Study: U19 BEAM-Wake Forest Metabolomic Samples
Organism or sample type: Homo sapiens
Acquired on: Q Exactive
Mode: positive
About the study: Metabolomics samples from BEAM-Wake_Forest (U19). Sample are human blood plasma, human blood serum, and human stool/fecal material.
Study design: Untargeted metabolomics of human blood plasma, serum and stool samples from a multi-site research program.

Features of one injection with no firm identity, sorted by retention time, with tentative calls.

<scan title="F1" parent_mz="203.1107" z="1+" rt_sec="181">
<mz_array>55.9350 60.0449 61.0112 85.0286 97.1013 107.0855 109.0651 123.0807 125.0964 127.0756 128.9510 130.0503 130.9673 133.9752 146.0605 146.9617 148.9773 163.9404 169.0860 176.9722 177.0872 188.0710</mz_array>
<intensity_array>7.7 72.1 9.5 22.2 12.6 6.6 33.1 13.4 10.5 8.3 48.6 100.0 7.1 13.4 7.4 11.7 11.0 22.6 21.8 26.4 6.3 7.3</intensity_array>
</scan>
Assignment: Small ions: 127.0756 C7H11O2+, 125.0964 C8H13O+, 97.1013 C7H13+, 85.0286 C4H5O2+, 60.0449 C2H6NO+.

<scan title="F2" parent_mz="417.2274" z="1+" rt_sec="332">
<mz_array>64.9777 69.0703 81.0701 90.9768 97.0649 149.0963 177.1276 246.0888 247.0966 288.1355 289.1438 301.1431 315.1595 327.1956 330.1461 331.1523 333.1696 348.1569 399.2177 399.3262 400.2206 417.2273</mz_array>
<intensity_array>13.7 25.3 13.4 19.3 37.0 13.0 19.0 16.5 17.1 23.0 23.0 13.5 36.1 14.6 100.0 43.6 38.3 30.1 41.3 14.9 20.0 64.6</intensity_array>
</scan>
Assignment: Likely formula C24H32O6 ([M+H]+, ion C24H33O6+). (p = 0.71).
Peak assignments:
69.0703 C5H9+
81.0701 C6H9+
97.0649 C6H9O+
149.0963 C10H13O+
177.1276 C12H17O+
246.0888 C14H14O4+•
247.0966 C14H15O4+ (loss of C10H18O2)
288.1355 C17H20O4+•
289.1438 C17H21O4+ (loss of C7H12O2)
301.1431 C18H21O4+ (loss of C6H12O2)
315.1595 C19H23O4+ (loss of C5H10O2)
327.1956 C21H27O3+ (loss of C3H6O3)
330.1461 C19H22O5+•
333.1696 C19H25O5+ (loss of C5H8O)
348.1569 C19H24O6+•
399.2177 C24H31O5+ (loss of H2O)
417.2273 precursor

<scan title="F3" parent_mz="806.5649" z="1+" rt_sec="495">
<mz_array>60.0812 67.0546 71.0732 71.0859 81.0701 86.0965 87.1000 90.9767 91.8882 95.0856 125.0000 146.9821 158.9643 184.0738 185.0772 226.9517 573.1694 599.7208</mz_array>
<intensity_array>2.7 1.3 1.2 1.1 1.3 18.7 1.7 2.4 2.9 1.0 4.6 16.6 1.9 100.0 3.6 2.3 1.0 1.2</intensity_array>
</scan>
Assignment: Ion formula probably C44H82NNaO8P+. A better scan would help confirm this. (p = 0.60).
Peak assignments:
86.0965 C5H12N+
146.9821 C2H5NaO4P+

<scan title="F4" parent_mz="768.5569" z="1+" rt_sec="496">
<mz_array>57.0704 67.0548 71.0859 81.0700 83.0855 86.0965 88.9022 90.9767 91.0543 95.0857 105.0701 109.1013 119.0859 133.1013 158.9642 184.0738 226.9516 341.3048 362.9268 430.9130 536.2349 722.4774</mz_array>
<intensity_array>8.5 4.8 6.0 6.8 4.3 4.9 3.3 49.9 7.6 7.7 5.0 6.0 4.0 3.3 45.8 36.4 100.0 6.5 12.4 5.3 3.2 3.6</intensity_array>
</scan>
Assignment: Small ions: 109.1013 C8H13+, 105.0701 C8H9+, 95.0857 C7H11+, 91.0543 C7H7+, 81.0700 C6H9+, 71.0859 C5H11+, 57.0704 C4H9+.
